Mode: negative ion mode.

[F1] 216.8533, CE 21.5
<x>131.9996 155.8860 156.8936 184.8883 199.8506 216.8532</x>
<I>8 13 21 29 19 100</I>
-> Likely inorganic or metal-containing ion. Confidence 0.65. Retention 20.9 min.

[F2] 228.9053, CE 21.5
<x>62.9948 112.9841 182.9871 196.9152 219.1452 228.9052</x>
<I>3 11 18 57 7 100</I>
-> Likely inorganic or metal-containing ion. Confidence 0.80. Retention 20.9 min.

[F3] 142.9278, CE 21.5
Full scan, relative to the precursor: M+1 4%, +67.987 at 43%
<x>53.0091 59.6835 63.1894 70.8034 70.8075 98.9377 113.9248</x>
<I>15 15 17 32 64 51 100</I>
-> Likely inorganic or metal-containing ion. A better scan would help confirm this. Confidence 0.78. Retention 21.0 min.

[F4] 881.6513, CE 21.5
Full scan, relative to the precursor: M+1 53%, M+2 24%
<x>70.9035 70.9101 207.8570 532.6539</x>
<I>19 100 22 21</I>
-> Best ion formula, uncertain: C54H89O9-. A better scan would help confirm this. Much of the strong signal is not assigned to this ion. Retention 21.0 min.

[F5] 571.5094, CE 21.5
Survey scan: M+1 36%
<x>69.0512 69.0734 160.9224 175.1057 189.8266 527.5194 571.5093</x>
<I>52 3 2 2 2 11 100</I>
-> Best ion formula, uncertain: C38H67O3-. A better scan would help confirm this. Retention 21.0 min.

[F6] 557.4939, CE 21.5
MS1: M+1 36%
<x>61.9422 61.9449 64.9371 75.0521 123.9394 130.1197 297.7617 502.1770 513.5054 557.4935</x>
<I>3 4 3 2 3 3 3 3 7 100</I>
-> Best ion formula, uncertain: C37H65O3-. A better scan would help confirm this. Retention 21.0 min.

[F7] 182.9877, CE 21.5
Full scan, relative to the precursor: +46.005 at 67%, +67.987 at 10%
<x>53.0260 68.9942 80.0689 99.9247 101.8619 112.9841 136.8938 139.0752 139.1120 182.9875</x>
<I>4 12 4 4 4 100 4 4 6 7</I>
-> Likely inorganic or metal-containing ion. Confidence 0.80. Retention 21.0 min.

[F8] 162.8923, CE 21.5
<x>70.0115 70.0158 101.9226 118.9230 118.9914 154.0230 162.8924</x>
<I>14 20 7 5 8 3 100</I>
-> Likely inorganic or metal-containing ion. A better scan would help confirm this. Confidence 0.78. The spectrum may be mixed. Retention 21.1 min.

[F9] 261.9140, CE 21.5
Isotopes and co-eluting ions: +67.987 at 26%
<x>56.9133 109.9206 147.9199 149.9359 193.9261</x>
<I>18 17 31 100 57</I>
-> Likely inorganic or metal-containing ion. Confidence 0.65. Retention 21.1 min.

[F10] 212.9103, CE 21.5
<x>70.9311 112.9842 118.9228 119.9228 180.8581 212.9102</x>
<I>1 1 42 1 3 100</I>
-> Likely inorganic or metal-containing ion. Confidence 0.80. Retention 21.1 min.

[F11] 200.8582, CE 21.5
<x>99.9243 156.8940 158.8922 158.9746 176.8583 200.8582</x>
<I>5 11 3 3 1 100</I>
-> Likely inorganic or metal-containing ion. Confidence 0.80. Retention 21.1 min.

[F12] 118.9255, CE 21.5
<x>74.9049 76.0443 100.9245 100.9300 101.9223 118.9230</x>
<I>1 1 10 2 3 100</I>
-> Likely inorganic or metal-containing ion. Confidence 0.65. The spectrum may be mixed. Retention 21.1 min.

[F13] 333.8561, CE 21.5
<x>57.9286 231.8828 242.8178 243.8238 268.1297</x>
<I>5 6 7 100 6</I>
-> Likely inorganic or metal-containing ion. Confidence 0.65. Retention 21.1 min.

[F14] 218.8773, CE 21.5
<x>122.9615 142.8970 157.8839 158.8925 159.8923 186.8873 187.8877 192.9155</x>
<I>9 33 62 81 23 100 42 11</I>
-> Likely inorganic or metal-containing ion. Confidence 0.80. Retention 21.1 min.

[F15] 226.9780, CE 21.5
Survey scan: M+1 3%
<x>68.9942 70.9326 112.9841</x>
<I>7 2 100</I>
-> Likely inorganic or metal-containing ion. A better scan would help confirm this. Confidence 0.78. Retention 21.1 min.

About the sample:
Species: Solanum lycopersicum
Acquired on: Thermo Q Exactive Plus Orbitrap
Preparation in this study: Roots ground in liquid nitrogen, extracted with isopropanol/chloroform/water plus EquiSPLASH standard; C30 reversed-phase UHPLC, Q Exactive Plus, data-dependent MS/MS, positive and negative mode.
Sample: method: C30 reversed phase, negative mode; strain: Moneymaker; treatment: control (no waterlogging); extract: isopropanol/chloroform/methanol lipid extraction; material: roots
Project: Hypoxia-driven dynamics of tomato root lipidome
